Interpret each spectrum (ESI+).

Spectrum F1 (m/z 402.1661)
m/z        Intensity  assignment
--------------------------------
402.1656   1.00       C20H24N3O6+ precursor
337.0293   0.02
250.1182   0.20       C12H16N3O3+
191.0704   0.03       C11H11O3+
112.0872   0.29       C5H10N3+
70.0658    0.50       C4H8N+
Interpretation: Best ion formula, uncertain: C20H24N3O6+. RT 240 s.

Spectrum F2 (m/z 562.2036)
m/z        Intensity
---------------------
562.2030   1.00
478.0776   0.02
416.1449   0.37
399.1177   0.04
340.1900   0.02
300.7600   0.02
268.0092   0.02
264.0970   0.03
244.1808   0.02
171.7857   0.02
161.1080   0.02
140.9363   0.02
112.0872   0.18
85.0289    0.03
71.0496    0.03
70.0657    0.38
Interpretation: Neutral losses: C6H10O4 to 416.1449. Low-mass fragments fit 85.0289 C4H5O2+, 71.0496 C4H7O+, 70.0657 C4H8N+. Possible markers: 70.0657 (proline immonium). Tentative formulas, best first: C26H32N3O11+ (85% of fragment height). RT 249 s.

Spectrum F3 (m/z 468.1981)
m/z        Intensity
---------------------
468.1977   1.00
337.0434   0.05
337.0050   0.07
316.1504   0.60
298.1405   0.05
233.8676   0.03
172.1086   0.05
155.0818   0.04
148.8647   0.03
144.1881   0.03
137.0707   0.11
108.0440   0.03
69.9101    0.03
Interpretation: Low-mass fragments fit 155.0818 C7H11N2O2+. Tentative formulas, best first: C21H30N3O9+ (70% of fragment height). RT 259 s.

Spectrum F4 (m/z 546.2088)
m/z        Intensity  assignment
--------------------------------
546.2081   1.00       C29H33NNaO8+ precursor
400.1505   0.23
346.9315   0.06
337.0316   0.10       C16H10NaO7+
336.9958   0.09
224.7902   0.05
200.1605   0.06
167.8461   0.06
112.8803   0.05
112.0872   0.15
105.9526   0.05
100.8609   0.06
98.9500    0.05
70.0659    0.25       C4H8N+
Interpretation: Ion C29H33NNaO8+, likely [M+Na]+ of C29H33NO8; structure open. Another ion of the same compound would help confirm this. RT 260 s.

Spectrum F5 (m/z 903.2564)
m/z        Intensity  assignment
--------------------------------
743.3909   0.05
721.4731   0.04
698.3260   0.04
661.5280   0.04
303.0504   0.32       C15H11O7+
291.0869   0.11       C15H15O6+
232.2098   0.04
194.8253   0.03
165.0537   0.08
147.0440   1.00       C9H7O2+
Interpretation: Tentatively CC1OC(Oc2cc(O)c3c(=O)c(OC4OC(COC(=O)C=Cc5ccc(O)cc5)C(O)C(O)C4OC4OC(C)C(O)C(O)C4O)c(-c4ccc(O)c(O)c4)oc3c2)C(O)C(O)C1O or a related isomer (C42H46O22, [M+H]+). Class: Flavonoids. RT 265 s.
Possible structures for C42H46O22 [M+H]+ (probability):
  CC1OC(OCC2OC(Oc3c(-c4ccc(O)c(O)c4)oc4cc(OC5OC(C)C(O)C(O)C5O)cc(O)c4c3=O)C(O)C(O)C2OC(=O)C=Cc2ccc(O)cc2)C(O)C(O)C1O (19%)
  CC1OC(Oc2cc(O)c3c(=O)c(OC4OC(COC(=O)C=Cc5ccc(O)cc5)C(O)C(O)C4OC4OC(C)C(O)C(O)C4O)c(-c4ccc(O)c(O)c4)oc3c2)C(O)C(O)C1O (12%)
  Sarmenoside II, CC1OC(Oc2cc(O)c3c(=O)c(OC4OC(C)C(O)C(O)C4OC4OC(COC(=O)C=Cc5ccc(O)cc5)C(O)C(O)C4O)c(-c4ccc(O)c(O)c4)oc3c2)C(O)C(O)C1O (3%)
  something else (66%)

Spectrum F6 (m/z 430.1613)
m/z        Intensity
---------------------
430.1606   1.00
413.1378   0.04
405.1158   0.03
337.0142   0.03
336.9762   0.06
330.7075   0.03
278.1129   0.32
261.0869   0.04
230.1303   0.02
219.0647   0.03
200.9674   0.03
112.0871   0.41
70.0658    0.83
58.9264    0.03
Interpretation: Tentative formulas, best first: C21H24N3O7+ (63% of fragment height); C16H29N3NaO7S+ (67% of fragment height). The first would be C21H23N3O7 as [M+H]+. If C21H24N3O7+: fragment formulas: 278.1129 C13H16N3O4+, 261.0869 C13H13N2O4+, 112.0871 C5H10N3+, 70.0658 C4H8N+. RT 270 s.

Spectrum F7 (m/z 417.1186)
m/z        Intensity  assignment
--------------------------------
417.1164   0.12       C21H21O9+ precursor
399.1053   0.05
387.1064   0.04
367.0811   1.00       C20H15O7+ (CH6O2 lost)
337.0727   0.04
337.0374   0.07
237.0937   0.03
224.9762   0.03
207.0289   0.14       C10H7O5+
193.0862   0.05       C11H13O3+
192.0779   0.35       C11H12O3+•
191.0704   0.14       C11H11O3+
186.0350   0.03
181.0495   0.07       C9H9O4+
180.0778   0.05
177.0546   0.03
167.0704   0.11       C9H11O3+
161.0595   0.45       C10H9O2+
160.0515   0.18       C10H8O2+•
132.0571   0.08
131.0492   0.04       C9H7O+
Interpretation: Tentatively Cleomiscosin C, COc1cc(C2Oc3c(OC)cc4ccc(=O)oc4c3OC2CO)cc(OC)c1O or a related isomer (C21H20O9, [M+H]+). RT 299 s.
Possible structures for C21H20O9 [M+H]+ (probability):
  Cleomiscosin C, COc1cc(C2Oc3c(OC)cc4ccc(=O)oc4c3OC2CO)cc(OC)c1O (23%)
  Clemiscosin D, COc1cc(C2Oc3c(c(OC)cc4ccc(=O)oc34)OC2CO)cc(OC)c1O (10%)
  Aleuritin, COc1cc(C2Oc3c(OC)cc4oc(=O)ccc4c3OC2CO)cc(OC)c1O (4%)
  something else (63%)

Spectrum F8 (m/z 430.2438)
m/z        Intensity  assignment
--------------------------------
395.2063   0.64       C21H31O7+ (H2O + NH3 lost)
349.2008   1.00       C20H29O5+ (CH7NO3 lost)
337.1992   0.05
337.1148   0.11
337.0764   0.04
293.1752   0.12       C17H25O4+
275.1628   0.08
265.1080   0.05
263.1641   0.38       C16H23O3+
245.1533   0.05
243.1360   0.05
243.1091   0.03
234.2228   0.04       C16H28N+
231.1389   0.12       C15H19O2+
162.1439   0.04
147.0442   0.09       C9H7O2+
129.0913   0.06       C7H13O2+
103.0395   0.10       C4H7O3+
87.0446    0.12       C4H7O2+
82.8738    0.03
Interpretation: Ion C21H36NO8+, likely [M+NH4]+ of C21H32O8; structure open. RT 394 s.

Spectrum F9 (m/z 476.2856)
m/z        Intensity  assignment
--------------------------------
458.2726   0.04
430.2812   0.07       C22H40NO7+ (CH2O2 lost)
412.2729   0.07
366.2641   0.04       C21H36NO4+
346.2577   0.31       C18H36NO5+
337.1985   0.03
337.1320   0.04
337.0956   0.07
300.2529   1.00       C17H34NO3+
264.2302   0.04
254.2477   0.25       C16H32NO+
238.2527   0.13       C16H32N+
216.0390   0.03
163.8850   0.03
148.0623   0.03
120.8911   0.03
Interpretation: Ion C23H42NO9+, likely [M+H]+ of C23H41NO9; structure open. Class: Carboxylic acids and derivatives. RT 397 s.

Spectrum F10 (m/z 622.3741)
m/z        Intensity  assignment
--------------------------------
622.3734   1.00       C37H52NO7+ precursor
337.0714   0.06       C19H13O6+
337.0345   0.12
265.1823   0.06       C19H23N+•
208.1325   0.31       C12H18NO2+
118.0389   0.06
65.0875    0.04
64.0863    0.05
Interpretation: Best ion formula, uncertain: C37H52NO7+. RT 422 s.
Possible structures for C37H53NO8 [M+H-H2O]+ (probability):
  Moxidectin, CON=C1CC2(CC3CC(CC=C(C)CC(C)C=CC=C4COC5C(O)C(C)=CC(C(=O)O3)C45O)O2)OC(C(C)=CC(C)C)C1C (10%)
  something else (90%)

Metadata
Organism: Litchi chinensis
MS platform: Orbitrap Fusion
Study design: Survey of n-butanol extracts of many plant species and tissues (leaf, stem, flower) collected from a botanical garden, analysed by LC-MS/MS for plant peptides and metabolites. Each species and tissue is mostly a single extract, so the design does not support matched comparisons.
Sample: setting: botanical garden, adult live plants; material: stem
Dataset: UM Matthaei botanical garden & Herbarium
Keywords: Plant peptides
MassIVE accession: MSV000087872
